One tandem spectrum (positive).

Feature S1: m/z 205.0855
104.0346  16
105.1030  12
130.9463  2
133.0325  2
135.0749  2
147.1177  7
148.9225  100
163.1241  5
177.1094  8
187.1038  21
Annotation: Best ion formula, uncertain: C12H13O3+. This scan alone may not settle the call. Some main peaks are unassigned, so the spectrum may be mixed. Eluted at 11.3 min.

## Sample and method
Mass spectrometer: LTQ Velos ETD
Method: LC-MS/MS lipidomics positive mode
Run type: pooled QC
Data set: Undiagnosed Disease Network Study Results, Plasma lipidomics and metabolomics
